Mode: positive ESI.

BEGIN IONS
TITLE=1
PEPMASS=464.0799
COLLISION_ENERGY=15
112.0470 5
115.0882 8
120.0382 10
136.0614 25
137.0455 4 C5H5N4O+
148.0616 14 C6H6N5+
162.0764 50
163.0791 8
188.0537 7
188.0577 15
192.0491 21
192.1126 7 C10H14N3O+
207.1384 7
234.0603 20
234.0669 6
246.1221 4
252.0715 100
253.0777 15
257.2023 5
263.1282 4
283.1526 5
343.6737 5
358.2437 4
407.1217 4
409.1874 5
409.1979 5
414.2567 5
427.6963 4
END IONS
Likely N(6)-(1,2-dicarboxyethyl)-AMP, O=C(O)CC(Nc1ncnc2c1ncn2C1OC(COP(=O)(O)O)C(O)C1O)C(=O)O (C14H18N5O11P, [M+H]+). Estimated probability 0.75. Eluted at 12.2 min.
Possible structures for C14H18N5O11P [M+H]+ (probability): 0.75 N(6)-(1,2-dicarboxyethyl)-AMP, O=C(O)CC(Nc1ncnc2c1ncn2C1OC(COP(=O)(O)O)C(O)C1O)C(=O)O; 0.04 O=C(CC(Nc1ncnc2c1ncn2C1OC(CO)C(O)C1O)C(=O)O)OP(=O)(O)O (in silico); 0.21 something else

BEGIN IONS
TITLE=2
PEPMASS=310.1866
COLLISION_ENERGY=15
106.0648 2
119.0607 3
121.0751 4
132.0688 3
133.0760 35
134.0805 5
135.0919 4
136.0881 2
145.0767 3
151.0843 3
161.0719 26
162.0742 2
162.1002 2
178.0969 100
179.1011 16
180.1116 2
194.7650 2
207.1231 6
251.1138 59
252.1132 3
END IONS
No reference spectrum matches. Ranked ion formulas (unconfirmed): C14H24N5O3+ (score 0.39, explains 77%). Losses from the precursor: C3H9N to 251.1138. Small ions: 133.0760 C8H9N2+. Eluted at 12.7 min.

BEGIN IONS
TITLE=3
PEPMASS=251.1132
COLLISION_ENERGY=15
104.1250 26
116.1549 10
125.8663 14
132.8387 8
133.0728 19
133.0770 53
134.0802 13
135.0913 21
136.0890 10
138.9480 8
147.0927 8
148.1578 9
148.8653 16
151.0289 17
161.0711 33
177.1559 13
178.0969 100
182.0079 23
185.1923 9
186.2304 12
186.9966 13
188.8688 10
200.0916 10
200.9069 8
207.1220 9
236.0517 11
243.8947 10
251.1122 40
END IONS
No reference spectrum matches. Formula: undetermined. Small ions: 135.0913 C8H11N2+. Eluted at 12.9 min.

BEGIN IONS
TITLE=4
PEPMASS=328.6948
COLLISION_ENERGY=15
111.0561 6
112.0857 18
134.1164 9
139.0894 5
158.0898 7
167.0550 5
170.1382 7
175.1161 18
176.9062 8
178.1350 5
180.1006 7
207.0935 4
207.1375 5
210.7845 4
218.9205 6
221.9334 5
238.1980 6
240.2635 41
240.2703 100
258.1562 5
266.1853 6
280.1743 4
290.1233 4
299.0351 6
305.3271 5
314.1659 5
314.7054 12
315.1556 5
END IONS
Likely multiply charged ion. This ion alone may not settle the call. Estimated probability 0.90. Eluted at 13.3 min.

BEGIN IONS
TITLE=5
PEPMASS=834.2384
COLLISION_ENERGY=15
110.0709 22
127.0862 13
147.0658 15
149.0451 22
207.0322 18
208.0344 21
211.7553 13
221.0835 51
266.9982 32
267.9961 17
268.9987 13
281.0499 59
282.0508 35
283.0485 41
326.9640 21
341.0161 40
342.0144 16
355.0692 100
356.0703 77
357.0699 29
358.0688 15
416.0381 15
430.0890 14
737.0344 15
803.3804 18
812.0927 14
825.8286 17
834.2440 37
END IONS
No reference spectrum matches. Formula: undetermined. Small ions: 110.0709 C5H8N3+. Commonly read as 110.0709 (histidine immonium), though other structures fit. The spectrum may be mixed. Eluted at 13.6 min.

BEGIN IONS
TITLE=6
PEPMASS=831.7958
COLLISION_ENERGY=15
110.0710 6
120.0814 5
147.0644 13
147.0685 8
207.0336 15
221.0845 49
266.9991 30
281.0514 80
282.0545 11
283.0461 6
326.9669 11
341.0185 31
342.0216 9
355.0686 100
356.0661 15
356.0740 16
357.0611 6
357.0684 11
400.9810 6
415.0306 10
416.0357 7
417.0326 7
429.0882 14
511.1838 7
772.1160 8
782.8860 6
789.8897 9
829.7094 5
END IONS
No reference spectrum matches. Formula: undetermined. Small ions: 120.0814 C8H10N+, 110.0710 C5H8N3+. The spectrum may be mixed. Eluted at 13.6 min.

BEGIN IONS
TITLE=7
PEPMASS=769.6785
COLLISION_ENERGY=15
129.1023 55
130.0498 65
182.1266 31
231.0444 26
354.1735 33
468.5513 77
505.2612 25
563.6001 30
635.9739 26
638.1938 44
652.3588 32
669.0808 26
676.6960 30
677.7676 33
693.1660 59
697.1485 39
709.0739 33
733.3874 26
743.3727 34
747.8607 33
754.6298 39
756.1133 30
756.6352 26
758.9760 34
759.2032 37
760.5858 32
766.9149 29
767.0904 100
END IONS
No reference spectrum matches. Formula: undetermined. Small ions: 130.0498 C5H8NO3+, 129.1023 C6H13N2O+. The spectrum may be mixed. Eluted at 13.6 min.

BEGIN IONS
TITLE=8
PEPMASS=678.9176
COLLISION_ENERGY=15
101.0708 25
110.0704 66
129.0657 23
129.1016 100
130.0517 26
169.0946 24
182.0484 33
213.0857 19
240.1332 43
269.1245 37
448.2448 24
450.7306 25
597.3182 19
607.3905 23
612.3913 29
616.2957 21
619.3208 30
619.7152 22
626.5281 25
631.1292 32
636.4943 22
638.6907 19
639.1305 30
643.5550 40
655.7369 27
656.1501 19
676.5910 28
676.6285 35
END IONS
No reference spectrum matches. Formula: undetermined. Small ions: 129.0657 C5H9N2O2+, 101.0708 C4H9N2O+. The spectrum may be mixed. Eluted at 13.8 min.

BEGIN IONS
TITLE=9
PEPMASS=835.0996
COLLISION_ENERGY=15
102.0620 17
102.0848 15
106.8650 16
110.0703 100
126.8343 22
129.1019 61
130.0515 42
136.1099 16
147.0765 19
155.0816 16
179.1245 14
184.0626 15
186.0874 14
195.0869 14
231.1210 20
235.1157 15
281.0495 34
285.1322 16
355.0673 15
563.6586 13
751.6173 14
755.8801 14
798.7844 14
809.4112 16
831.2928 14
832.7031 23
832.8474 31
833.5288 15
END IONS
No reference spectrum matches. Formula: undetermined. Small ions: 155.0816 C7H11N2O2+, 147.0765 C5H11N2O3+. The spectrum may be mixed. Eluted at 14.0 min.

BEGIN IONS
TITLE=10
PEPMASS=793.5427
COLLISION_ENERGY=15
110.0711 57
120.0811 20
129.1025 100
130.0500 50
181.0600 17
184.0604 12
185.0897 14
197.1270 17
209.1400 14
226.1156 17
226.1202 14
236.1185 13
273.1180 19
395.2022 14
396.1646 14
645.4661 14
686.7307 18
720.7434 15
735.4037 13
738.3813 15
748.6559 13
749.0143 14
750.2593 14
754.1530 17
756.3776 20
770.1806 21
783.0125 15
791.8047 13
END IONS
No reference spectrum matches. Formula: undetermined. Small ions: 130.0500 C5H8NO3+, 129.1025 C6H13N2O+, 120.0811 C8H10N+, 110.0711 C5H8N3+. Commonly read as 120.0811 (phenylalanine immonium), 110.0711 (histidine immonium), though other structures fit. The spectrum may be mixed. Eluted at 14.0 min.

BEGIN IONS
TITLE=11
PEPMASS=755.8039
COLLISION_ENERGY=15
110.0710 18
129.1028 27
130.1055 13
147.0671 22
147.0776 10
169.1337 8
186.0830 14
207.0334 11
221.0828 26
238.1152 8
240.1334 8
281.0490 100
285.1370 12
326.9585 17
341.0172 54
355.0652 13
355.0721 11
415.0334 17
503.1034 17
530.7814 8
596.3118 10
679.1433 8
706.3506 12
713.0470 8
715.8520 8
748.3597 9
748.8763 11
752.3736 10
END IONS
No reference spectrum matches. Formula: undetermined. Small ions: 169.1337 C9H17N2O+, 129.1028 C6H13N2O+, 110.0710 C5H8N3+. Commonly read as 110.0710 (histidine immonium), though other structures fit. The spectrum may be mixed. Eluted at 14.0 min.

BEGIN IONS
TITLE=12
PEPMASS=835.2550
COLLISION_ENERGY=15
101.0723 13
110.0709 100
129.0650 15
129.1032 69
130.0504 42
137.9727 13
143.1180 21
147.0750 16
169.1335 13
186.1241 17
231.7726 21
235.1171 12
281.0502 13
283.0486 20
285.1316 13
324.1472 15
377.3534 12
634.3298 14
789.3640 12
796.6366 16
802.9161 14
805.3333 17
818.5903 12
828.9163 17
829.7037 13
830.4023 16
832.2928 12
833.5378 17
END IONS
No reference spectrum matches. Formula: undetermined. Small ions: 169.1335 C9H17N2O+, 143.1180 C7H15N2O+, 130.0504 C5H8NO3+, 110.0709 C5H8N3+. Commonly read as 110.0709 (histidine immonium), though other structures fit. The spectrum may be mixed. Eluted at 14.0 min.

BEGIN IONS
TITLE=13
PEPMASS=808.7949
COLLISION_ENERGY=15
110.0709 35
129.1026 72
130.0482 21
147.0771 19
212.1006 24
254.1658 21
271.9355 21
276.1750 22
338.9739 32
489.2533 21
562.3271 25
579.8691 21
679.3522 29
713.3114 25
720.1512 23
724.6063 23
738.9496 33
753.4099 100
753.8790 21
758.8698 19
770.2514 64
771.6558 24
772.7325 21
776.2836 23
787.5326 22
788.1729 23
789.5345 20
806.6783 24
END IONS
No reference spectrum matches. Formula: undetermined. Small ions: 129.1026 C6H13N2O+, 110.0709 C5H8N3+. Commonly read as 110.0709 (histidine immonium), though other structures fit. The spectrum may be mixed. Eluted at 14.1 min.

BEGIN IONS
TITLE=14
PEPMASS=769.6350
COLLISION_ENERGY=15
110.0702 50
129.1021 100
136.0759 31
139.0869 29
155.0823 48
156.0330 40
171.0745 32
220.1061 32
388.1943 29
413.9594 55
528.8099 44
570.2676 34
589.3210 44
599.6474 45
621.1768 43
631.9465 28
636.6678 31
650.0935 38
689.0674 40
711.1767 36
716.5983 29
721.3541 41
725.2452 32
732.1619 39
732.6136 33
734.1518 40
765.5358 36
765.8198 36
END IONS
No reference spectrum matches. Formula: undetermined. Small ions: 139.0869 C7H11N2O+, 136.0759 C8H10NO+, 129.1021 C6H13N2O+. Commonly read as 136.0759 (tyrosine immonium), though other structures fit. The spectrum may be mixed. Eluted at 14.2 min.

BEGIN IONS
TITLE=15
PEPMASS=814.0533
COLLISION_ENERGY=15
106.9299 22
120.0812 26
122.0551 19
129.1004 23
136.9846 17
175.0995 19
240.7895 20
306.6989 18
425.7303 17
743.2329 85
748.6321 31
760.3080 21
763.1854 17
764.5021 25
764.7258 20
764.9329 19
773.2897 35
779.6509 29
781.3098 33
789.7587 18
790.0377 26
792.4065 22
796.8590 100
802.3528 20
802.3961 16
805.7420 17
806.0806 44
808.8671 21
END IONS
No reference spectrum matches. Formula: undetermined. Small ions: 120.0812 C8H10N+. Commonly read as 120.0812 (phenylalanine immonium), though other structures fit. The spectrum may be mixed. Eluted at 14.2 min.

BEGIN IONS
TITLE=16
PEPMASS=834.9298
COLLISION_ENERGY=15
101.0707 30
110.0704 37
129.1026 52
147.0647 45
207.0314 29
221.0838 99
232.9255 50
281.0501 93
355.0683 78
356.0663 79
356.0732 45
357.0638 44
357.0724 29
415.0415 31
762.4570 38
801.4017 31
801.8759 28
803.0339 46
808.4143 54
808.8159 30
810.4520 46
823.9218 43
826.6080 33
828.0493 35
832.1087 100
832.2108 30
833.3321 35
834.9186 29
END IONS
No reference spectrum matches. Formula: undetermined. Small ions: 129.1026 C6H13N2O+, 101.0707 C4H9N2O+. The spectrum may be mixed. Eluted at 14.3 min.

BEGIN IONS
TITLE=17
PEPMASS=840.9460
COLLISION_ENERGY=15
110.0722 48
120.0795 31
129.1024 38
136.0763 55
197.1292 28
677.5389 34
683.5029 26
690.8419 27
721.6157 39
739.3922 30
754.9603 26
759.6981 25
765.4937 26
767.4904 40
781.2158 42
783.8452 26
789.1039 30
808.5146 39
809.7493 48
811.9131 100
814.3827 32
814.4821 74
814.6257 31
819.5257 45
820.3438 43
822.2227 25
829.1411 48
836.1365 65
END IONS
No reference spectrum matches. Formula: undetermined. Small ions: 136.0763 C8H10NO+, 129.1024 C6H13N2O+. Commonly read as 136.0763 (tyrosine immonium), though other structures fit. The spectrum may be mixed. Eluted at 14.5 min.

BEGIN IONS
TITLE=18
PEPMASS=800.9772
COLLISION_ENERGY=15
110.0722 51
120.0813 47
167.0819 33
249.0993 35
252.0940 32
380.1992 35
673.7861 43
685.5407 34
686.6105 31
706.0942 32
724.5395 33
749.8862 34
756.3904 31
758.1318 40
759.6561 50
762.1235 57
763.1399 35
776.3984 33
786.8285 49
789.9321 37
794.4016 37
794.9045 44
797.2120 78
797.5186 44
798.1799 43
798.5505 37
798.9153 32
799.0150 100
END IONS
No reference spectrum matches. Formula: undetermined. Small ions: 120.0813 C8H10N+. Commonly read as 120.0813 (phenylalanine immonium), though other structures fit. The spectrum may be mixed. Eluted at 14.7 min.

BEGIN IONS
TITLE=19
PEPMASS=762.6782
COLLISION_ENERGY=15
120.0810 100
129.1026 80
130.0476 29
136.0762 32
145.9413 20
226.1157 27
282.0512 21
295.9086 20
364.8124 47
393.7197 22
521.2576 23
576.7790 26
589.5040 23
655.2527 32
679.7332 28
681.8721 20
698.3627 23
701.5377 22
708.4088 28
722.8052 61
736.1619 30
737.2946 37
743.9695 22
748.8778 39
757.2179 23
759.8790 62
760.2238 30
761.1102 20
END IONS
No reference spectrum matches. Formula: undetermined. Small ions: 136.0762 C8H10NO+, 129.1026 C6H13N2O+, 120.0810 C8H10N+. Commonly read as 136.0762 (tyrosine immonium), 120.0810 (phenylalanine immonium), though other structures fit. The spectrum may be mixed. Eluted at 14.8 min.

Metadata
Acquired on: Waters SYNAPT G2-S
